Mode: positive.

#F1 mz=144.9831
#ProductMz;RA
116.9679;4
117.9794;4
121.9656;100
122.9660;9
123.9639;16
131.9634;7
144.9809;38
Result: Tentative composition C5H2N2NaS+. A better scan would help confirm this. Some main peaks are unassigned, so the spectrum may be mixed. Observed at 780 s.

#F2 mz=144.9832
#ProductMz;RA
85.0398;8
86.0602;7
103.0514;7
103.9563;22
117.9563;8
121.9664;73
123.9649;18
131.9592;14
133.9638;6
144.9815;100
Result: Likely inorganic or metal-containing ion. (p = 0.80). Observed at 782 s.

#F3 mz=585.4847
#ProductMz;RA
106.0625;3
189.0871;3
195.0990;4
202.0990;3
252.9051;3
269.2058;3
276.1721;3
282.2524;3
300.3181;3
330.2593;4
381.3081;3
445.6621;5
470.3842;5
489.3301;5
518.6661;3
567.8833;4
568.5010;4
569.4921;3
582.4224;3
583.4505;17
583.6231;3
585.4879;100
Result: Tentative composition C38H65O4+. A better scan would help confirm this. Observed at 782 s.

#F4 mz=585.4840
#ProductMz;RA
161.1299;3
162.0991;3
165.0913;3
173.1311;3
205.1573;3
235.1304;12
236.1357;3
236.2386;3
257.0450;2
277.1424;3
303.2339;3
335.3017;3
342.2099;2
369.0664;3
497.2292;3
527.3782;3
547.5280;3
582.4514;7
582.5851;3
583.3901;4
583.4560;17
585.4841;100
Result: Tentative composition C38H65O4+. A better scan would help confirm this. Observed at 784 s.

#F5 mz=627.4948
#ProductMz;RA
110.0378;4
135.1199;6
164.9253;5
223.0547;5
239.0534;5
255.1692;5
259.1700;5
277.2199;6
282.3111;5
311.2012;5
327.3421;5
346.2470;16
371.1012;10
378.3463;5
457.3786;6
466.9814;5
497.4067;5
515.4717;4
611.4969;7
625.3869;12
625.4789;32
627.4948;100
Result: Tentative composition C40H67O5+. A better scan would help confirm this. Observed at 785 s.

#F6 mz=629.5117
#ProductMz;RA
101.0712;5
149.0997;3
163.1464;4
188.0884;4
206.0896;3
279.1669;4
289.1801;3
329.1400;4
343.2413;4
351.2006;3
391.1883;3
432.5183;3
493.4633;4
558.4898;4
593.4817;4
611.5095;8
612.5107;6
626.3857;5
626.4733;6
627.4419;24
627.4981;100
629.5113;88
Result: Tentative composition C38H70NaO5+. This ion alone may not settle the call. Observed at 786 s.

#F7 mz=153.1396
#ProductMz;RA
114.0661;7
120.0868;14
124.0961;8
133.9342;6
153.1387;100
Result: Tentative composition C9H17N2+. A better scan would help confirm this. Observed at 789 s.

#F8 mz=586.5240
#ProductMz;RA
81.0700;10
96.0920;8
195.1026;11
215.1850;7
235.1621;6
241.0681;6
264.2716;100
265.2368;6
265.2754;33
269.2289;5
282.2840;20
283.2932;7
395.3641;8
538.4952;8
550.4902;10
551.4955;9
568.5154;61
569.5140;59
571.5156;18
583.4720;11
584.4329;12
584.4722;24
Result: Ion formula C38H68NO3+; adduct and structure open. A better scan would help confirm this. Observed at 791 s.

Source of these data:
Species: Mus musculus
Acquired on: maXis
Preparation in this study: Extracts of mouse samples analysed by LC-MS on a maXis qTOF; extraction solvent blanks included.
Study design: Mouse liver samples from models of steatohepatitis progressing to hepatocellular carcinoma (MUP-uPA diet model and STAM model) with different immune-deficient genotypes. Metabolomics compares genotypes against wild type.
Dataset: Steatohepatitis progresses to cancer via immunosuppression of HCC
Keywords: HCC, NAFLD, NASH
Repository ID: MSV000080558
